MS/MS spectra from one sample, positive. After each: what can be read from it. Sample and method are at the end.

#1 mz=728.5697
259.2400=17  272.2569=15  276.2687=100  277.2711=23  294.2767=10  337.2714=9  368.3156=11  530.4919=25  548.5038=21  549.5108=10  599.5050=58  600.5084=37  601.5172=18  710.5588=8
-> Likely formula C41H77NO9 ([M+H]+, ion C41H78NO9+). Class: Sphingolipids. Confidence 0.87. Retention 613 s.
Annotated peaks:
- 259.2400 C19H31+
- 272.2569 C16H34NO2+
- 276.2687 C19H34N+
- 294.2767 C19H36NO+
- 337.2714 C21H37O3+
- 368.3156 C22H42NO3+
- 530.4919 C35H64NO2+ loss of C6H14O7
- 548.5038 C35H66NO3+ loss of C6H12O6
- 599.5050 C39H67O4+ loss of C2H11NO5
- 601.5172 C39H69O4+ loss of C2H9NO5
- 710.5588 C41H76NO8+ loss of H2O

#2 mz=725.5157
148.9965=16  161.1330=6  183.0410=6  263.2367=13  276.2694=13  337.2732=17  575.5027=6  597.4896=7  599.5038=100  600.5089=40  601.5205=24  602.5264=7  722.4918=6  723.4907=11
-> Likely formula C41H73O8P ([M+H]+, ion C41H74O8P+). Confidence 0.94. Retention 617 s.
Annotated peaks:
- 161.1330 C12H17+
- 183.0410 C5H12O5P+
- 263.2367 C18H31O+
- 337.2732 C21H37O3+
- 575.5027 C37H67O4+ loss of C4H7O4P
- 599.5038 C39H67O4+ loss of C2H7O4P
- 601.5205 C39H69O4+ loss of C2H5O4P
Structure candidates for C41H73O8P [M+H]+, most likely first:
- 0.30 CCCCCC=CCC=CCCCCCCCC(=O)OCC(COP(=O)(O)OCC)OC(=O)CCCCCCCC=CCC=CCCCCC
- 0.09 CCC=CCC=CCC=CCCCCCCCCCC(=O)OC(COC(=O)CCCCCCCC=CCCCCCC)COP(=O)(O)OCC
- 0.61 other

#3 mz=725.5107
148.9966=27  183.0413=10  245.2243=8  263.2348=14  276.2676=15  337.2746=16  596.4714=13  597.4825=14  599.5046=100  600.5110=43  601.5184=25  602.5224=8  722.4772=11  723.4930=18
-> Likely formula C41H73O8P ([M+H]+, ion C41H74O8P+). Confidence 0.95. Retention 619 s.
Annotated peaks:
- 183.0413 C5H12O5P+
- 245.2243 C18H29+
- 263.2348 C18H31O+
- 337.2746 C21H37O3+
- 599.5046 C39H67O4+ loss of C2H7O4P
- 601.5184 C39H69O4+ loss of C2H5O4P
Structure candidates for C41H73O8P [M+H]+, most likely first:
- 0.30 CCCCCC=CCC=CCCCCCCCC(=O)OCC(COP(=O)(O)OCC)OC(=O)CCCCCCCC=CCC=CCCCCC
- 0.09 CCC=CCC=CCC=CCCCCCCCCCC(=O)OC(COC(=O)CCCCCCCC=CCCCCCC)COP(=O)(O)OCC
- 0.61 other

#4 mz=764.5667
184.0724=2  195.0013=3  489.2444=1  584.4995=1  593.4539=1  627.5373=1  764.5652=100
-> Tentative composition C44H79NO7P+. This scan alone may not settle the call. Confidence 0.62. Retention 625 s.
Annotated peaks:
- 184.0724 C5H15NO4P+
- 593.4539 C32H66O7P+ loss of C12H13N
- 627.5373 C41H71O4+ loss of C3H8NO3P

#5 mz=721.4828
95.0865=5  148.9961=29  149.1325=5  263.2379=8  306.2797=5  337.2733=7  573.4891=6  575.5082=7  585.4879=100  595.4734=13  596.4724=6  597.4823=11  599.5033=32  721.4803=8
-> Likely formula C39H71O8P ([M+Na]+, ion C39H71NaO8P+). Class: Glycerophospholipids. This scan alone may not settle the call. Confidence 0.81. Retention 632 s.
Annotated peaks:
- 95.0865 C7H11+
- 148.9961 C2H7NaO4P+
- 149.1325 C11H17+
- 263.2379 C18H31O+
- 597.4823 C37H66NaO4+ loss of C2H5O4P
- 599.5033 C37H68NaO4+ loss of C2H3O4P
- 721.4803 C39H71NaO8P+ precursor
Structure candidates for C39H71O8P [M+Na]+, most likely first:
- 0.30 CCC=CCC=CCC=CCCCCCCCC(=O)OC(COC(=O)CCCCCCCCCCCCCCC)COP(=O)(O)OCC
- 0.05 CCC=CCC=CCC=CCCCCCCCC(=O)OCC(COP(=O)(O)OCC)OC(=O)CCCCCCCCCCCCCCC (in silico)
- 0.04 CCCCC=CCCCCCCCC(=O)OCC(COP(=O)(O)OCC)OC(=O)CCCCCCCCCC=CCC=CCCCCC
- 0.61 other

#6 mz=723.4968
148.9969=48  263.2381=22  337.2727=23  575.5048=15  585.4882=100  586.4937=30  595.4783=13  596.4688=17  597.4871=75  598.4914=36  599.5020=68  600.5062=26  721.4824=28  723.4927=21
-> Likely formula C41H71O8P ([M+H]+, ion C41H72O8P+). This scan alone may not settle the call. Confidence 0.79. Retention 642 s.
Annotated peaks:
- 263.2381 C18H31O+
- 337.2727 C21H37O3+
- 575.5048 C37H67O4+ loss of C4H5O4P
- 585.4882 C38H65O4+ loss of C3H7O4P
- 595.4783 C36H68O4P+ loss of C5H4O4
- 599.5020 C39H67O4+ loss of C2H5O4P
- 723.4927 C41H72O8P+ precursor
Structure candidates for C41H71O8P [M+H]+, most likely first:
- 0.23 CCC=CCC=CCC=CCCCCCCCC(=O)OC(COC(=O)CCCCCCCC=CCC=CCCCCC)COP(=O)(O)OCC
- 0.77 other

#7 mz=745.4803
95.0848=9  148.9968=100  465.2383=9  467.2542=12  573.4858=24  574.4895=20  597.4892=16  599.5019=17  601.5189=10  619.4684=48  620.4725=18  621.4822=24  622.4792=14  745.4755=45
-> Likely formula C41H71O8P ([M+Na]+, ion C41H71NaO8P+). Confidence 0.74. Retention 648 s.
Annotated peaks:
- 95.0848 C7H11+
- 148.9968 C2H7NaO4P+
- 621.4822 C39H66NaO4+ loss of C2H5O4P
- 745.4755 C41H71NaO8P+ precursor
Structure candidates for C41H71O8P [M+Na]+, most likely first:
- 0.30 CCC=CCC=CCC=CCCCCCCCC(=O)OC(COC(=O)CCCCCCCC=CCC=CCCCCC)COP(=O)(O)OCC
- 0.03 CCC=CCC=CCC=CCCCCCCCCCC(=O)OC(COC(=O)CCCCCCCC=CCC=CCCC)COP(=O)(O)OCC
- 0.67 other

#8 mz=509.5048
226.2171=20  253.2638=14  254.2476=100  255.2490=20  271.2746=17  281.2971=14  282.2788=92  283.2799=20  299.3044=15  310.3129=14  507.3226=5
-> [M+H]+ of C32H64N2O2; a weak lead is N-[2-(tetradecanoylamino)ethyl]hexadecanamide, CCCCCCCCCCCCCCCC(=O)NCCNC(=O)CCCCCCCCCCCCC or something close to it. Class: Fatty Acyls. Confidence 0.50. Retention 670 s.
Annotated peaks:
- 226.2171 C14H28NO+
- 253.2638 C16H33N2+
- 254.2476 C16H32NO+
- 271.2746 C16H35N2O+
- 281.2971 C18H37N2+
- 282.2788 C18H36NO+
- 299.3044 C18H39N2O+
Structure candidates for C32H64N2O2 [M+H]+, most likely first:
- 0.50 N-[2-(tetradecanoylamino)ethyl]hexadecanamide, CCCCCCCCCCCCCCCC(=O)NCCNC(=O)CCCCCCCCCCCCC
- 0.50 other

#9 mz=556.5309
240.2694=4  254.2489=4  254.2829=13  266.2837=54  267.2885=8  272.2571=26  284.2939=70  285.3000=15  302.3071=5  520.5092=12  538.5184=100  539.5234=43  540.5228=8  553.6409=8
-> Likely the lipid Cer 34:0;O3 (C34H69NO4, [M+H]+). Confidence 0.86. Retention 674 s.
Annotated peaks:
- 240.2694 C16H34N+
- 254.2489 C16H32NO+
- 254.2829 C17H36N+
- 266.2837 C18H36N+
- 272.2571 C16H34NO2+
- 284.2939 C18H38NO+
- 302.3071 C18H40NO2+
- 520.5092 C34H66NO2+ loss of 2 H2O
- 538.5184 C34H68NO3+ loss of H2O

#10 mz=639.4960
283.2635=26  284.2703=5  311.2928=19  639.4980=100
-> Tentative composition C41H67O5+. Retention 692 s.
Annotated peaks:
- 283.2635 C18H35O2+
- 311.2928 C20H39O2+
- 639.4980 C41H67O5+ precursor

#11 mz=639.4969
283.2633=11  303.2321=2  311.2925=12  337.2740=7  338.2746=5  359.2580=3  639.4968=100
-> Tentative composition C41H67O5+. Retention 697 s.
Annotated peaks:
- 283.2633 C18H35O2+
- 303.2321 C20H31O2+
- 311.2925 C20H39O2+
- 337.2740 C21H37O3+
- 359.2580 C23H35O3+
- 639.4968 C41H67O5+ precursor

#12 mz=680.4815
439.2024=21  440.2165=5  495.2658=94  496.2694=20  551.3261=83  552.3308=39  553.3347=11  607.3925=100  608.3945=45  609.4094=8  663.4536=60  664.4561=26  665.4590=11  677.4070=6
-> Likely Tris(2,4-di-tert-butylphenyl)phosphate, CC(C)(C)c1ccc(OP(=O)(Oc2ccc(C(C)(C)C)cc2C(C)(C)C)Oc2ccc(C(C)(C)C)cc2C(C)(C)C)c(C(C)(C)C)c1 (C42H63O4P, [M+NH4]+). Class: Organic phosphoric acids and derivatives. Confidence 0.80. Retention 709 s.
Annotated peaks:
- 439.2024 C26H32O4P+
- 495.2658 C30H40O4P+ loss of C12H27N
- 551.3261 C34H48O4P+ loss of C8H19N
- 607.3925 C38H56O4P+ loss of C4H11N
- 609.4094 C38H58O4P+ loss of C4H9N
- 663.4536 C42H64O4P+ loss of NH3
Structure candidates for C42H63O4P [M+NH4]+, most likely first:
- 0.80 Tris(2,4-di-tert-butylphenyl)phosphate, CC(C)(C)c1ccc(OP(=O)(Oc2ccc(C(C)(C)C)cc2C(C)(C)C)Oc2ccc(C(C)(C)C)cc2C(C)(C)C)c(C(C)(C)C)c1
- 0.20 other

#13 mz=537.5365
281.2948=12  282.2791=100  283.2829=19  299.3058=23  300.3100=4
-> [M+H]+ of C34H68N2O2; a weak lead is N-[2-(hexadecanoylamino)ethyl]hexadecanamide, CCCCCCCCCCCCCCCC(=O)NCCNC(=O)CCCCCCCCCCCCCCC or something close to it. Class: Fatty Acyls. Confidence 0.68. Retention 720 s.
Annotated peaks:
- 281.2948 C18H37N2+
- 282.2791 C18H36NO+
- 299.3058 C18H39N2O+
Structure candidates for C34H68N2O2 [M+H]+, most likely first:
- 0.68 N-[2-(hexadecanoylamino)ethyl]hexadecanamide, CCCCCCCCCCCCCCCC(=O)NCCNC(=O)CCCCCCCCCCCCCCC
- 0.32 other

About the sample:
Source given for the study: food metagenome
Acquired on: maXis
Sample metadata: extract: ethanol; material: food and beverage; method: C18 RP-UHPLC, Bruker maXis Impact Q-TOF, positive mode LC-MS/MS
Project: Global Foodomics dataset 3500
